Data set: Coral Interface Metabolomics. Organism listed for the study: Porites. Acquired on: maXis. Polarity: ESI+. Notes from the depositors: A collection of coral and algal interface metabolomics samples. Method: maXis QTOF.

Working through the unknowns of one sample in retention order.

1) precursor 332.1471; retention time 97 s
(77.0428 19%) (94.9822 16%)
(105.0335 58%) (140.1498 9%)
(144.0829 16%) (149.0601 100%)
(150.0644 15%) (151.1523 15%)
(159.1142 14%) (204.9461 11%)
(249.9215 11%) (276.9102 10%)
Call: [M+NH4]+ of C18H18O5; best candidate, uncertain: Diethylene glycol dibenzoate, O=C(OCCOCCOC(=O)c1ccccc1)c1ccccc1. (p = 0.53).
Annotated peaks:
149.0601: C9H9O2+
105.0335: C7H5O+
Candidates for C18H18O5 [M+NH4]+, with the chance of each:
Diethylene glycol dibenzoate, O=C(OCCOCCOC(=O)c1ccccc1)c1ccccc1: 0.53
other: 0.47

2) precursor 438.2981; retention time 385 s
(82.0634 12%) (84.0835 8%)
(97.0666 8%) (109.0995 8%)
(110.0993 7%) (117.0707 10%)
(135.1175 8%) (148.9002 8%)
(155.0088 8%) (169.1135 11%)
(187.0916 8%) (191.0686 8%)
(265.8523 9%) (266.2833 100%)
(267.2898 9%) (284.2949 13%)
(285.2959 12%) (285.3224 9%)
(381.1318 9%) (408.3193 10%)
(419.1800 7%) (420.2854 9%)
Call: Tentatively the lipid LPE O-16:1 (C21H44NO6P, [M+H]+). (p = 0.58).
Annotated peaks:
420.2854: C21H43NO5P+ loss of H2O
284.2949: C18H38NO+
266.2833: C18H36N+
135.1175: C10H15+
117.0707: C9H9+

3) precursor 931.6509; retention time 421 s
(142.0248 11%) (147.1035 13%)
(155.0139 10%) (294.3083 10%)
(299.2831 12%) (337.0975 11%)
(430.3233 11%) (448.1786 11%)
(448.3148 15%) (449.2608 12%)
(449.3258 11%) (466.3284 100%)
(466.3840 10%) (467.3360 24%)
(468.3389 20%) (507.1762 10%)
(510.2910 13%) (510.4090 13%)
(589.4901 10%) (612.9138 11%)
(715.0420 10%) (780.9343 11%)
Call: Ion formula probably C46H97N2O12P2+. A better scan would help confirm this. (p = 0.79).
Annotated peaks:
467.3360: C27H47O6+
466.3284: C23H49NO6P+
449.3258: C27H45O5+
448.1786: C23H32NO4P2+
147.1035: C10H13N+•

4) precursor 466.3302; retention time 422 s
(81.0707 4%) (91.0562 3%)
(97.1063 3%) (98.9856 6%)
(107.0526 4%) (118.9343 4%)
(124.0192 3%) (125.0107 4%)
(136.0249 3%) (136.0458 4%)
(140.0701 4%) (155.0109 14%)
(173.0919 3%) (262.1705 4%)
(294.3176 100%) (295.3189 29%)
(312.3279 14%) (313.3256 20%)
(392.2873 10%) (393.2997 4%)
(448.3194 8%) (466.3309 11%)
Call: Ion formula C23H49NO6P+; adduct and structure open. A better scan would help confirm this.

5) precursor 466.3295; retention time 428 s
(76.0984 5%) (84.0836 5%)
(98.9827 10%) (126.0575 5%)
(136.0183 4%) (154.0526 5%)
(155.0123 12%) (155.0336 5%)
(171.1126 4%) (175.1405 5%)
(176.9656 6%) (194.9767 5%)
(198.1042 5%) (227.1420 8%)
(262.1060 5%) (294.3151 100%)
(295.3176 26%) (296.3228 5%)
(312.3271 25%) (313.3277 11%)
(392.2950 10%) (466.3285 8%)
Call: Tentatively the lipid LPE O-18:1 (C23H48NO6P, [M+H]+). A better scan would help confirm this. (p = 0.56).
Annotated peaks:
466.3285: precursor
312.3271: C20H42NO+
294.3151: C20H40N+
227.1420: C16H19O+

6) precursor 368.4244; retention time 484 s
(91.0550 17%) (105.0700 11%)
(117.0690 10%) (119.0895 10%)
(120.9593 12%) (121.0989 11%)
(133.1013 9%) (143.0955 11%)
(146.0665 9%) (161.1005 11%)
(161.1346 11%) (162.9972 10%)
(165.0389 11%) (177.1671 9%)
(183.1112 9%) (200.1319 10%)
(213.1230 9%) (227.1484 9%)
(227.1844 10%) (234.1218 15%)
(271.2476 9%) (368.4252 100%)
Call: Ion formula probably C25H54N+.

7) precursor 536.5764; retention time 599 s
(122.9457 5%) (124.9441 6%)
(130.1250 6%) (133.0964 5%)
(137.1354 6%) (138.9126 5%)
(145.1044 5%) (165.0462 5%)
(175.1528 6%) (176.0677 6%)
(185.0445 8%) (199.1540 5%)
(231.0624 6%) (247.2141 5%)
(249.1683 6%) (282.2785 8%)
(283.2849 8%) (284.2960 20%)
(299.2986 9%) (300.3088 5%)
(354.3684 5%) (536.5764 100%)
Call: Ion formula probably C36H74NO+.

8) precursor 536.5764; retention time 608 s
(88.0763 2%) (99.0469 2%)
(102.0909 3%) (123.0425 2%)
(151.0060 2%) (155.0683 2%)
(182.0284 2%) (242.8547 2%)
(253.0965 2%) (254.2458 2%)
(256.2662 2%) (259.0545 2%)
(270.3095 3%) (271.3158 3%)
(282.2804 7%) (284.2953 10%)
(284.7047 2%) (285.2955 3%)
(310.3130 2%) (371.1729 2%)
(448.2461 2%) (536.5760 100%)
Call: Ion formula probably C36H74NO+.
